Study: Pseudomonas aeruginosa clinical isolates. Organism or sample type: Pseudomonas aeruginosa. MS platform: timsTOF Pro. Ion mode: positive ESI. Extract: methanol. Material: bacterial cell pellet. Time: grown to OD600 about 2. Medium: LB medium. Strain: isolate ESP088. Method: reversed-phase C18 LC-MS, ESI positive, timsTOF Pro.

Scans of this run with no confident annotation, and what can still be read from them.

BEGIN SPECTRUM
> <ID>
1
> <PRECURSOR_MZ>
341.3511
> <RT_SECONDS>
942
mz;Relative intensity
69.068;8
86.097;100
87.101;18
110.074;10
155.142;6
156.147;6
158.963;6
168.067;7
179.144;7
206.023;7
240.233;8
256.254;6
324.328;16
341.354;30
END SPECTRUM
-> Likely formula C21H44N2O ([M+H]+, ion C21H45N2O+). (p = 0.83).
Peaks:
- 86.097 C5H12N+
- 179.144 C12H19O+
- 240.233 C15H30NO+
- 324.328 C21H42NO+
- 341.354 C21H45N2O+ precursor

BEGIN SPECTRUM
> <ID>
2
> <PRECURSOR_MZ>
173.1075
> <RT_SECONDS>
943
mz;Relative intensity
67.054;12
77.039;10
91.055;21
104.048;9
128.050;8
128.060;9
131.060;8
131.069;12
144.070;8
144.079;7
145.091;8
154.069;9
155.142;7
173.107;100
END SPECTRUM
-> Ion formula probably C11H13N2+.

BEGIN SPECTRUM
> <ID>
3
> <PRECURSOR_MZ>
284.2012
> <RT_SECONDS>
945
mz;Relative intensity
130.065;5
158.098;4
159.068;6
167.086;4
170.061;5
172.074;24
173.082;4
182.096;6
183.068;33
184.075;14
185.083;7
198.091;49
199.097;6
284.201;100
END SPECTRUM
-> Composition C19H26NO+; not identified further. This scan alone may not settle the call.

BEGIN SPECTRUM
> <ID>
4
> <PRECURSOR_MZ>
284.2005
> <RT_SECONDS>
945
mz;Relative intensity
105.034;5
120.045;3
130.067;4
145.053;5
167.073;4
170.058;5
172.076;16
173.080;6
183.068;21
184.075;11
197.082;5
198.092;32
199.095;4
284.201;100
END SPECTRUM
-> Candidate ion formulas, none certain: C19H26NO+ 0.87. If right, neutral C19H25NO, [M+H]+. Assuming C19H26NO+: assigned ions: 198.092 C13H12NO+, 184.075 C12H10NO+, 172.076 C11H10NO+, 120.045 C7H6NO+, 105.034 C7H5O+.

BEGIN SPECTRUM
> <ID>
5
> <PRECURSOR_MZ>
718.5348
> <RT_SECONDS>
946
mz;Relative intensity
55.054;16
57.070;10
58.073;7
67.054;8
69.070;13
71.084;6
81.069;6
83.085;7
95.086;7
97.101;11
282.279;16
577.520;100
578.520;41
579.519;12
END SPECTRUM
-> Tentatively the lipid PE 34:1 (C39H76NO8P, [M+H]+). This scan alone may not settle the call. (p = 0.64).
Peaks:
- 55.054 C4H7+
- 57.070 C4H9+
- 67.054 C5H7+
- 69.070 C5H9+
- 83.085 C6H11+
- 95.086 C7H11+
- 97.101 C7H13+
- 282.279 C18H36NO+
- 577.520 C37H69O4+

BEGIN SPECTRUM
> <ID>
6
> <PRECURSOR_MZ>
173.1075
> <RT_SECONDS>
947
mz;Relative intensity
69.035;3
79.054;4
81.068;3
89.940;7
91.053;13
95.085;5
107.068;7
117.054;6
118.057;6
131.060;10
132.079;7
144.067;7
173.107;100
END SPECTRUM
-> Ion formula probably C11H13N2+.

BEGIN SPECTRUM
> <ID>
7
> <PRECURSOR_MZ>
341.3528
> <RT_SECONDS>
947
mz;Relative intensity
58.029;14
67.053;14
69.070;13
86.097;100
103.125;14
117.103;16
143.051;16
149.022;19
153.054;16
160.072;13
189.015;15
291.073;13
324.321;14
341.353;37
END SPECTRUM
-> Likely formula C21H44N2O ([M+H]+, ion C21H45N2O+).

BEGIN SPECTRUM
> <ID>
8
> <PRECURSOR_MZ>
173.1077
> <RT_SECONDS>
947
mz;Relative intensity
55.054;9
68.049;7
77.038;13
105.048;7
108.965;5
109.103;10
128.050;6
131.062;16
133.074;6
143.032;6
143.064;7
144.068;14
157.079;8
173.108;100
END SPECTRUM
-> Ion formula probably C11H13N2+. This scan alone may not settle the call.

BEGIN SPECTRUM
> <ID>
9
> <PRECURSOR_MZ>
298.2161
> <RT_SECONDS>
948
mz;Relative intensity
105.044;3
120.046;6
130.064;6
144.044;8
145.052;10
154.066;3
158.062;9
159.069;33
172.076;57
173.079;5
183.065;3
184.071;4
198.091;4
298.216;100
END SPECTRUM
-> Likely formula C20H27NO ([M+H]+, ion C20H28NO+). This scan alone may not settle the call. (p = 0.76).
Possible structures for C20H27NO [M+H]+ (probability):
- 2-undec-3-enyl-1H-quinolin-4-one, CCCCCCCC=CCCc1cc(=O)c2ccccc2[nH]1 (12%)
- 2-[(Z)-undec-4-enyl]-1H-quinolin-4-one, CCCCCCC=CCCCc1cc(=O)c2ccccc2[nH]1 (7%)
- none of these (81%)
Peaks:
- 130.064 C9H8N+
- 144.044 C9H6NO+
- 145.052 C9H7NO+•
- 154.066 C11H8N+
- 159.069 C10H9NO+•
- 172.076 C11H10NO+
- 198.091 C13H12NO+
- 298.216 C20H28NO+ precursor

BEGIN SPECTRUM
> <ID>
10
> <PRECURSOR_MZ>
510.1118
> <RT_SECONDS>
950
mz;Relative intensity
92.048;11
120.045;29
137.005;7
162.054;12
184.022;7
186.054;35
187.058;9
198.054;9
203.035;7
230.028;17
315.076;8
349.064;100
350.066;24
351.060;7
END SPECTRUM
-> Candidate ion formulas, none certain: C22H19F3N3O8+ 0.17; C28H20N3O5S+ 0.12.

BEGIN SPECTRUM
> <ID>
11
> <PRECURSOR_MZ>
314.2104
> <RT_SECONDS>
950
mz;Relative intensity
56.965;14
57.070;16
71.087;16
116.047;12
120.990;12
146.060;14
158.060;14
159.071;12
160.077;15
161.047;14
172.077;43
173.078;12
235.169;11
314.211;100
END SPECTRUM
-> Ion formula probably C20H28NO2+.

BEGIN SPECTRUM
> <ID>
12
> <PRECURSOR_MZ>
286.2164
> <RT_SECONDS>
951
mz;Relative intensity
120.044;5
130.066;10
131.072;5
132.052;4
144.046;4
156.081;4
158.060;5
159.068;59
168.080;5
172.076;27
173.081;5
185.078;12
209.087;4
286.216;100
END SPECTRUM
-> Tentatively 2-Decyl-1H-quinolin-4-one, CCCCCCCCCCc1cc(=O)c2ccccc2[nH]1 or a related isomer (C19H27NO, [M+H]+). Class: Quinolines and derivatives. (p = 0.56).
Possible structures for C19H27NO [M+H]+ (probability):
- 2-Decyl-1H-quinolin-4-one, CCCCCCCCCCc1cc(=O)c2ccccc2[nH]1 (56%)
- none of these (44%)
Peaks:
- 120.044 C7H6NO+
- 130.066 C9H8N+
- 156.081 C11H10N+
- 158.060 C10H8NO+
- 159.068 C10H9NO+•
- 172.076 C11H10NO+
- 286.216 C19H28NO+ precursor

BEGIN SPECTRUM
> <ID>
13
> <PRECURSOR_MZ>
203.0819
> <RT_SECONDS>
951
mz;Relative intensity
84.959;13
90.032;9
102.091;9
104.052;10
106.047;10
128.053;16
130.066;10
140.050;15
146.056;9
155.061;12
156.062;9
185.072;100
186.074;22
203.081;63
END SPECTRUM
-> Composition C11H11N2O2+; not identified further.

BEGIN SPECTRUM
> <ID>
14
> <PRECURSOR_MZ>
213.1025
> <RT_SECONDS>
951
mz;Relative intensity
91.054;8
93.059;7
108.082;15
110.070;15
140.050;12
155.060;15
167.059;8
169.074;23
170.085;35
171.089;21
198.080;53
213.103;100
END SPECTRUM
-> Composition C13H13N2O+; not identified further. This scan alone may not settle the call.

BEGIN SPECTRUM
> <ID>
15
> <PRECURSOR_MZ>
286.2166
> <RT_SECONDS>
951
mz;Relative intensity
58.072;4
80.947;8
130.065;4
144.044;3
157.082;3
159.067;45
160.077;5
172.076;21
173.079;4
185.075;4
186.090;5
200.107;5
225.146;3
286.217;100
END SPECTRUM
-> Likely formula C19H27NO ([M+H]+, ion C19H28NO+). This scan alone may not settle the call. (p = 0.84).
Possible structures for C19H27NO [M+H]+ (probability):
- 2-Decyl-1H-quinolin-4-one, CCCCCCCCCCc1cc(=O)c2ccccc2[nH]1 (39%)
- none of these (61%)
Peaks:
- 130.065 C9H8N+
- 144.044 C9H6NO+
- 159.067 C10H9NO+•
- 172.076 C11H10NO+
- 200.107 C13H14NO+
- 286.217 C19H28NO+ precursor

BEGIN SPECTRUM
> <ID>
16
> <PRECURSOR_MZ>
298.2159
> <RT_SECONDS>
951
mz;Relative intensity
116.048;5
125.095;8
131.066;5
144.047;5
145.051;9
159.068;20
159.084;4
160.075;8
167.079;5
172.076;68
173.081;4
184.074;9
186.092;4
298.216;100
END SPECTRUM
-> Likely formula C20H27NO ([M+H]+, ion C20H28NO+). This scan alone may not settle the call. (p = 0.76).
Possible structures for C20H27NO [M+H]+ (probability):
- 2-undec-3-enyl-1H-quinolin-4-one, CCCCCCCC=CCCc1cc(=O)c2ccccc2[nH]1 (12%)
- 2-[(Z)-undec-4-enyl]-1H-quinolin-4-one, CCCCCCC=CCCCc1cc(=O)c2ccccc2[nH]1 (7%)
- none of these (81%)
Peaks:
- 145.051 C9H7NO+•
- 159.068 C10H9NO+•
- 160.075 C10H10NO+
- 172.076 C11H10NO+
- 186.092 C12H12NO+
- 298.216 C20H28NO+ precursor

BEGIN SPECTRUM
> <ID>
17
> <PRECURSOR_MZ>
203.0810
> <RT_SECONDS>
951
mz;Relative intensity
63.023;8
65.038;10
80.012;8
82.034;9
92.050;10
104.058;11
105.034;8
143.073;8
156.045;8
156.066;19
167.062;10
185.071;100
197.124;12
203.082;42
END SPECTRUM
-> Tentatively Vasicinone, O=c1c2ccccc2nc2n1CCC2O (C11H10N2O2, [M+H]+). (p = 0.56).
Possible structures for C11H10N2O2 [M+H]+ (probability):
- Vasicinone, O=c1c2ccccc2nc2n1CCC2O (56%)
- none of these (44%)
Peaks:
- 63.023 C5H3+
- 65.038 C5H5+
- 92.050 C6H6N+
- 105.034 C7H5O+
- 156.045 C10H6NO+
- 185.071 C11H9N2O+
- 203.082 C11H11N2O2+ precursor

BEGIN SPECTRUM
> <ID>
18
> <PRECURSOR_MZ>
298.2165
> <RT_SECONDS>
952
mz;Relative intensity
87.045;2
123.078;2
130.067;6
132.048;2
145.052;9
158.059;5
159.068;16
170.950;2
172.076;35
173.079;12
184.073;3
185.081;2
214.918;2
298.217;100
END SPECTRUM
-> Likely formula C20H27NO ([M+H]+, ion C20H28NO+). This scan alone may not settle the call. (p = 0.76).
Possible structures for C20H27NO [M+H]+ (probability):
- 2-undec-3-enyl-1H-quinolin-4-one, CCCCCCCC=CCCc1cc(=O)c2ccccc2[nH]1 (12%)
- 2-[(Z)-undec-4-enyl]-1H-quinolin-4-one, CCCCCCC=CCCCc1cc(=O)c2ccccc2[nH]1 (7%)
- none of these (81%)
Peaks:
- 145.052 C9H7NO+•
- 158.059 C10H8NO+
- 159.068 C10H9NO+•
- 172.076 C11H10NO+
- 298.217 C20H28NO+ precursor

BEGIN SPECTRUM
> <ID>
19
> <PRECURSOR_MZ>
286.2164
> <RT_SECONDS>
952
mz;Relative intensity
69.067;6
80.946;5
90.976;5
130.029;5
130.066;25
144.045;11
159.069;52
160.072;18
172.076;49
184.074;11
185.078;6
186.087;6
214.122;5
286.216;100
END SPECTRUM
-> Likely formula C19H27NO ([M+H]+, ion C19H28NO+). Class: Quinolines and derivatives. This scan alone may not settle the call. (p = 0.80).
Possible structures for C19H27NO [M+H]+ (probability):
- 2-Decyl-1H-quinolin-4-one, CCCCCCCCCCc1cc(=O)c2ccccc2[nH]1 (46%)
- none of these (54%)
Peaks:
- 130.066 C9H8N+
- 144.045 C9H6NO+
- 159.069 C10H9NO+•
- 172.076 C11H10NO+
- 286.216 C19H28NO+ precursor

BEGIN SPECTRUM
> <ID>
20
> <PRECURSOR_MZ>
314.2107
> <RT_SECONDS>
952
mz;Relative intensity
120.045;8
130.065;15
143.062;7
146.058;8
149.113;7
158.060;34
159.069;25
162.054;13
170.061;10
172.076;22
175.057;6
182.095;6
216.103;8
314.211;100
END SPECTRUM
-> Composition C20H28NO2+; not identified further. This scan alone may not settle the call.

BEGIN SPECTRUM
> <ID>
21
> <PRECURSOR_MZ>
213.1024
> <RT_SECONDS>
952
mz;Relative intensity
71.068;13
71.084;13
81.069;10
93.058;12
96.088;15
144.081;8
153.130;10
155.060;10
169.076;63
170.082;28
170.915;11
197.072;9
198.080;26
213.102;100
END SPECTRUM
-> Likely formula C13H12N2O ([M+H]+, ion C13H13N2O+). This scan alone may not settle the call. (p = 0.86).
Possible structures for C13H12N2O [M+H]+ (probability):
- Harmine, COc1ccc2c(c1)[nH]c1c(C)nccc12 (39%)
- 6-Methoxyharman, COc1ccc2[nH]c3c(C)nccc3c2c1 (12%)
- 7-methoxy-1-methyl-2H-pyrido[3,4-b]indole, COc1ccc2c3cc[nH]c(C)c-3nc2c1 (5%)
- none of these (44%)
Peaks:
- 81.069 C6H9+
- 93.058 C6H7N+•
- 144.081 C10H10N+
- 155.060 C10H7N2+
- 169.076 C11H9N2+
- 197.072 C12H9N2O+
- 198.080 C12H10N2O+•
- 213.102 C13H13N2O+ precursor

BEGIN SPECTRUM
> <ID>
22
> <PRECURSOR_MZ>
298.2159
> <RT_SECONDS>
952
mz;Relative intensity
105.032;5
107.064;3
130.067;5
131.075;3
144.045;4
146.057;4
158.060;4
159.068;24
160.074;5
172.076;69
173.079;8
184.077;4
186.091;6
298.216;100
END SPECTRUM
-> Likely formula C20H27NO ([M+H]+, ion C20H28NO+). This scan alone may not settle the call. (p = 0.92).
Possible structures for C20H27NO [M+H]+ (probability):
- 2-[(Z)-undec-4-enyl]-1H-quinolin-4-one, CCCCCCC=CCCCc1cc(=O)c2ccccc2[nH]1 (29%)
- 2-undec-3-enyl-1H-quinolin-4-one, CCCCCCCC=CCCc1cc(=O)c2ccccc2[nH]1 (4%)
- 3-ethyl-2-[(E)-non-2-enyl]-3H-quinolin-4-one, CCCCCCC=CCC1=Nc2ccccc2C(=O)C1CC (3%)
- none of these (64%)
Peaks:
- 144.045 C9H6NO+
- 158.060 C10H8NO+
- 159.068 C10H9NO+•
- 172.076 C11H10NO+
- 186.091 C12H12NO+
- 298.216 C20H28NO+ precursor

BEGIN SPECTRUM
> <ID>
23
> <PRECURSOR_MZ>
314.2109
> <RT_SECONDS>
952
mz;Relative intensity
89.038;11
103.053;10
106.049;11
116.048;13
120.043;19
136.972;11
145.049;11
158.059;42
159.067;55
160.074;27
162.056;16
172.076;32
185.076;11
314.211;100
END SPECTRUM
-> Likely formula C20H27NO2 ([M+H]+, ion C20H28NO2+).

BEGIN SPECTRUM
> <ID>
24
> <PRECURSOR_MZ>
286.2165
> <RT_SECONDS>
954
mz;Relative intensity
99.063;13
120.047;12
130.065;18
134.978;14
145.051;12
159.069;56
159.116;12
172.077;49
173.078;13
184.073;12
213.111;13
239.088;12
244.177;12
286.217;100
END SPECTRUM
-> Likely 2-Decyl-1H-quinolin-4-one, CCCCCCCCCCc1cc(=O)c2ccccc2[nH]1 or a close isomer (C19H27NO, [M+H]+). Class: Quinolines and derivatives. (p = 0.70).
Possible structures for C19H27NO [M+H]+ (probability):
- 2-Decyl-1H-quinolin-4-one, CCCCCCCCCCc1cc(=O)c2ccccc2[nH]1 (70%)
- none of these (30%)
Peaks:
- 130.065 C9H8N+
- 159.069 C10H9NO+•
- 159.116 C12H15+
- 172.077 C11H10NO+
- 286.217 C19H28NO+ precursor

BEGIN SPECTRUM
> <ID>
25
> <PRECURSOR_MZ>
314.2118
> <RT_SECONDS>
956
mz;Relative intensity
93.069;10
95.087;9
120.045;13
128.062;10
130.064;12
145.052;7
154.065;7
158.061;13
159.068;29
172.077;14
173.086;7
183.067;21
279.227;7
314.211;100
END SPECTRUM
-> Likely formula C20H27NO2 ([M+H]+, ion C20H28NO2+).

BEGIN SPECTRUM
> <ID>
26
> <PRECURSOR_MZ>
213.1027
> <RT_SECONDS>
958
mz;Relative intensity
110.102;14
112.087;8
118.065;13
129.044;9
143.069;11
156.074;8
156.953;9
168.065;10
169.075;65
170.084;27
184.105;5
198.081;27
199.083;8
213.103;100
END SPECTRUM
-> Likely formula C13H12N2O ([M+H]+, ion C13H13N2O+). This scan alone may not settle the call. (p = 0.81).
Possible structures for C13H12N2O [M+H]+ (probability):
- Harmine, COc1ccc2c(c1)[nH]c1c(C)nccc12 (27%)
- 6-Methoxyharman, COc1ccc2[nH]c3c(C)nccc3c2c1 (5%)
- none of these (68%)
Peaks:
- 118.065 C8H8N+
- 169.075 C11H9N2+
- 170.084 C11H10N2+•
- 213.103 C13H13N2O+ precursor

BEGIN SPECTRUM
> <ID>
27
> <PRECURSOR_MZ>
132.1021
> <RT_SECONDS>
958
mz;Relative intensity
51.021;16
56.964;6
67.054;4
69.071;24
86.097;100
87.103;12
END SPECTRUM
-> Likely Isoleucine, CCC(C)C(N)C(=O)O or a close isomer (C6H13NO2, [M+H]+). This scan alone may not settle the call. (p = 0.78).
Possible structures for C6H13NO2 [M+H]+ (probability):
- Isoleucine, CCC(C)C(N)C(=O)O (78%)
- none of these (22%)
Peaks:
- 67.054 C5H7+
- 69.071 C5H9+
- 86.097 C5H12N+

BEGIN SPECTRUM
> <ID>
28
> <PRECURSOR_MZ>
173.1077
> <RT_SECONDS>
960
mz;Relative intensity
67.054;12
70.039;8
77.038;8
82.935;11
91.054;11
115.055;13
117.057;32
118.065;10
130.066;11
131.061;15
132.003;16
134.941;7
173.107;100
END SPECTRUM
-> Ion formula probably C11H13N2+. This scan alone may not settle the call. (p = 0.88).
Peaks:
- 67.054 C5H7+
- 77.038 C6H5+
- 91.054 C7H7+
- 115.055 C9H7+
- 117.057 C8H7N+•
- 118.065 C8H8N+
- 130.066 C9H8N+
- 131.061 C8H7N2+
- 173.107 C11H13N2+ precursor

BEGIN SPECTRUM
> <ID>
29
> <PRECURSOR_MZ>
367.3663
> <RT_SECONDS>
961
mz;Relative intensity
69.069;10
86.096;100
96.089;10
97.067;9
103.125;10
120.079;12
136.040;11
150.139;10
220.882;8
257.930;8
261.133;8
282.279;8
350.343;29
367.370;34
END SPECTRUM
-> Likely the lipid FA 18:1 amide of cadaverine (C23H46N2O, [M+H]+). (p = 0.70).
Peaks:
- 86.096 C5H12N+
- 282.279 C18H36NO+
- 350.343 C23H44NO+
- 367.370 C23H47N2O+ precursor
